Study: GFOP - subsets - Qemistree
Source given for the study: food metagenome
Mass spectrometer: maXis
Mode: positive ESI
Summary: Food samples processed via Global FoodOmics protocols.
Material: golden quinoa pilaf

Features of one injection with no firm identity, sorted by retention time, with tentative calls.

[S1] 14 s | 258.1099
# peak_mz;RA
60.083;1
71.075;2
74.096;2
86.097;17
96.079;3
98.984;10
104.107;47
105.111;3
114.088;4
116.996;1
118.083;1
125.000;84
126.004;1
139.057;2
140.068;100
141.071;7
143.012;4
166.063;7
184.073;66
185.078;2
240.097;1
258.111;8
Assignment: The ion is C8H21NO6P+. Likely class: Glycerophospholipids.
Annotated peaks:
  258.111: precursor
  184.073: C5H15NO4P+ (loss of C3H6O2)
  166.063: C5H13NO3P+ (loss of C3H8O3)
  125.000: C2H6O4P+
  104.107: C5H14NO+
  98.984: H4O4P+
  86.097: C5H12N+

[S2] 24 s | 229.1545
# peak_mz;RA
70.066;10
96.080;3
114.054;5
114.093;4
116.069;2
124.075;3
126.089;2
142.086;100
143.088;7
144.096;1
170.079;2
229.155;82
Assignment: The ion is C11H21N2O3+. This scan alone may not settle the call.
Annotated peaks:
  229.155: precursor
  142.086: C7H12NO2+ (loss of C4H9NO)
  114.054: C5H8NO2+
Ranked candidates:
  Tmap, CC(C(=O)N1CCCC1C(=O)[O-])[N+](C)(C)C as [M]+ 0.30
  C[N+](C)(C)CCC(=O)N1CCCC1C(=O)O as [M]+ (in silico) 0.03
  something else 0.67

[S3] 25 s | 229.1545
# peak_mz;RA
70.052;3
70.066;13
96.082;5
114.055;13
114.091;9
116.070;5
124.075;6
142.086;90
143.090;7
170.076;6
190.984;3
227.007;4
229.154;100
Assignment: The ion is C11H21N2O3+. This scan alone may not settle the call.
Annotated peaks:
  229.154: precursor
  142.086: C7H12NO2+ (loss of C4H9NO)
  116.070: C5H10NO2+
  114.091: C6H12NO+
  114.055: C5H8NO2+
  96.082: C6H10N+
Ranked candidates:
  Tmap, CC(C(=O)N1CCCC1C(=O)[O-])[N+](C)(C)C as [M]+ 0.30
  C[N+](C)(C)CCC(=O)N1CCCC1C(=O)O as [M]+ (in silico) 0.03
  something else 0.67

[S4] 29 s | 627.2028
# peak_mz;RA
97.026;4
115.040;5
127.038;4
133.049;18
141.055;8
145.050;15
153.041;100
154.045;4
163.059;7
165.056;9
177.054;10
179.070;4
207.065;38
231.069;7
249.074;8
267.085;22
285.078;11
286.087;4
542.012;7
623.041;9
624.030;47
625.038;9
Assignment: Small ions: 141.055 C7H9O3+, 115.040 C5H7O3+.

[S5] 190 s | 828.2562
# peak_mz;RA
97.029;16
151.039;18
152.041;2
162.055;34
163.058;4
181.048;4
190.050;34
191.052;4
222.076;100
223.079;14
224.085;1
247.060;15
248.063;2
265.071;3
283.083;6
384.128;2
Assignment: Best ion formula, uncertain: C36H46NO21+. This ion alone may not settle the call.
Annotated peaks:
  247.060: C13H11O5+
  222.076: C11H12NO4+
  190.050: C10H8NO3+
  162.055: C9H8NO2+
  151.039: C8H7O3+
  97.029: C5H5O2+

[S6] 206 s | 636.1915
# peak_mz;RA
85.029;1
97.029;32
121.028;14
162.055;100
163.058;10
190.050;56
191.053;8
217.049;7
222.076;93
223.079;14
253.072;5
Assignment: Best ion formula, uncertain: C29H34NO15+.
Annotated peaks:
  253.072: C12H13O6+
  222.076: C11H12NO4+
  217.049: C12H9O4+
  190.050: C10H8NO3+
  162.055: C9H8NO2+
  121.028: C7H5O2+
  97.029: C5H5O2+

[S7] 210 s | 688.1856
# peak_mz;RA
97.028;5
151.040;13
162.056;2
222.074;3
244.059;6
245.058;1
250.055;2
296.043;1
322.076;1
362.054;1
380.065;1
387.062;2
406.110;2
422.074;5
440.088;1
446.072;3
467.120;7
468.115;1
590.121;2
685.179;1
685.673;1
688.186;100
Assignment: C30H35NNaO16+; most likely C30H35NO16 as [M+Na]+. No structure assigned. This ion alone may not settle the call.
Annotated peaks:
  688.186: precursor
  468.115: C20H22NO12+
  467.120: C21H23O12+
  446.072: C20H16NO11+
  422.074: C18H16NO11+
  406.110: C17H21NNaO9+
  362.054: C7H17NNaO14+
  250.055: C8H12NO8+
  245.058: C15H10NaO2+
  244.059: C11H11NNaO4+
  222.074: C9H13NNaO4+
  162.056: C9H8NO2+
  151.040: C8H7O3+
  97.028: C5H5O2+

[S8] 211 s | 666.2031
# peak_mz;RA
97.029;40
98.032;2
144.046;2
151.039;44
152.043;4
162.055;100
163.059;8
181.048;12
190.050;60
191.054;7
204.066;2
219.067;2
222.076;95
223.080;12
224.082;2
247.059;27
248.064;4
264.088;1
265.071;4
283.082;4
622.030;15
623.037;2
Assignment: C30H36NO16+; most likely C30H35NO16 as [M+H]+. No structure assigned. Likely class: Tannins.
Annotated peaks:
  265.071: C13H13O6+
  222.076: C11H12NO4+
  190.050: C10H8NO3+
  162.055: C9H8NO2+
  151.039: C8H7O3+
  97.029: C5H5O2+

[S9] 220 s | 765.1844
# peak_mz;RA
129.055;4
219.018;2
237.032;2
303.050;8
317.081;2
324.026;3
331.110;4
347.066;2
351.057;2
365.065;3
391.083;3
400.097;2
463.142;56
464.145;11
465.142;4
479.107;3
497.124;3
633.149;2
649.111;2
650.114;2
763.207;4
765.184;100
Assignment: [M+Na]+ of C32H38O20; probably quercetin 3-(2G-xylosylrutinoside), CC1OC(OCC2OC(Oc3c(-c4ccc(O)c(O)c4)oc4cc(O)cc(O)c4c3=O)C(OC3OCC(O)C(O)C3O)C(O)C2O)C(O)C(O)C1O or a near isomer.
Annotated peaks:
  765.184: precursor
  497.124: C29H21O8+
  465.142: C22H25O11+
  463.142: C17H28NaO13+
  351.057: C12H15O12+
  303.050: C15H11O7+
  129.055: C6H9O3+
Ranked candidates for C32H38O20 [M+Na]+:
  Helicianeoide B, CC1OC(Oc2c(-c3ccc(O)c(O)c3)oc3cc(O)cc(O)c3c2=O)C(OC2OC(COC3OCC(O)C(O)C3O)C(O)C(O)C2O)C(O)C1O 0.08
  quercetin 3-(2G-xylosylrutinoside), CC1OC(OCC2OC(Oc3c(-c4ccc(O)c(O)c4)oc4cc(O)cc(O)c4c3=O)C(OC3OCC(O)C(O)C3O)C(O)C2O)C(O)C(O)C1O 0.04
  CC1OC(OCC2OC(Oc3c(-c4ccc(O)c(O)c4)oc4cc(O)cc(O)c4c3=O)C(O)C(OC3OCC(O)(CO)C3O)C2O)C(O)C(O)C1O 0.04
  something else 0.84

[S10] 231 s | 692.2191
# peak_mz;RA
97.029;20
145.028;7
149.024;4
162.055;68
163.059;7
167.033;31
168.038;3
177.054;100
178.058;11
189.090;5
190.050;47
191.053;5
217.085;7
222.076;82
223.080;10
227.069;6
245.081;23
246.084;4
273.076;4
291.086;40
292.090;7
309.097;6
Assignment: Best ion formula, uncertain: C32H38NO16+.
Annotated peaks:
  309.097: C15H17O7+
  291.086: C15H15O6+
  245.081: C14H13O4+
  227.069: C14H11O3+
  222.076: C11H12NO4+
  190.050: C10H8NO3+
  177.054: C10H9O3+
  167.033: C8H7O4+
  162.055: C9H8NO2+
  149.024: C8H5O3+
  145.028: C9H5O2+
  97.029: C5H5O2+

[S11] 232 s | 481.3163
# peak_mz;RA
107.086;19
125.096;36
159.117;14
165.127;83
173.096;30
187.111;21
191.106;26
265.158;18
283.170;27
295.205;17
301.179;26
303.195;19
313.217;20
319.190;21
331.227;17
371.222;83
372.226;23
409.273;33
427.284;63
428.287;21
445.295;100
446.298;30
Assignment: [M+H]+ of C27H44O7; probably Ecdysterone, CC(C)(O)CCC(O)C(C)(O)C1CCC2(O)C3=CC(=O)C4CC(O)C(O)CC4(C)C3CCC12C or a near isomer. Likely class: Steroids and steroid derivatives.
Annotated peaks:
  445.295: C27H41O5+ (loss of 2 H2O)
  427.284: C27H39O4+ (loss of 3 H2O)
  409.273: C27H37O3+ (loss of H8O4)
  331.227: C21H31O3+
  319.190: C19H27O4+
  303.195: C19H27O3+
  191.106: C12H15O2+
  187.111: C13H15O+
  173.096: C12H13O+
  165.127: C11H17O+
  159.117: C12H15+
  125.096: C8H13O+
  107.086: C8H11+
Ranked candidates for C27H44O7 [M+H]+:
  CC(C(O)C(O)CC(C)(C)O)C1CCC2(O)C3=CC(=O)C4CC(O)C(O)CC4(C)C3CCC12C 0.30
  Ecdysterone, CC(C)(O)CCC(O)C(C)(O)C1CCC2(O)C3=CC(=O)C4CC(O)C(O)CC4(C)C3CCC12C 0.30
  CC(C1CCC2(O)C3=CC(=O)C4CC(O)C(O)CC4(C)C3CCC12C)C(O)(O)CCC(C)(C)O 0.04
  25S-Inokosterone, CC(CO)CCC(O)C(C)(O)C1CCC2(O)C3=CC(=O)C4CC(O)C(O)CC4(C)C3CCC12C 0.04
  something else 0.32

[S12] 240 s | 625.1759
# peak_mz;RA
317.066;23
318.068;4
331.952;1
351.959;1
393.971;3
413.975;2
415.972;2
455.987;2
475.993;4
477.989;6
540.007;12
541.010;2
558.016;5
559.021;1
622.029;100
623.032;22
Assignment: The ion is C28H33O16+. Much of the strong signal is not assigned to this ion.

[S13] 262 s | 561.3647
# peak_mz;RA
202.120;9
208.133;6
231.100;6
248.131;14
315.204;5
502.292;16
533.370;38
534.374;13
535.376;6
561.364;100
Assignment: Losses from the precursor: CO to 533.370, C3H9N to 502.292.

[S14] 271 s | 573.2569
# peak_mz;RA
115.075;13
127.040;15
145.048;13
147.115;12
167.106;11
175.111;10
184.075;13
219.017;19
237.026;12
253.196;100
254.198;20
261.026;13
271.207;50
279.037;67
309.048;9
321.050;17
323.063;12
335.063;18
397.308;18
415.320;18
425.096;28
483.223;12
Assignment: Small ions: 127.040 C6H7O3+.

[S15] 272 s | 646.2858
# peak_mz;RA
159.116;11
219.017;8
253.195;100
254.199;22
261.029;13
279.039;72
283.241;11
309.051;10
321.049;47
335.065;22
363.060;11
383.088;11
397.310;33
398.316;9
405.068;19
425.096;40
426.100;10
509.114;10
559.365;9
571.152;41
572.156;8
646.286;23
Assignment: Small ions: 159.116 C12H15+.
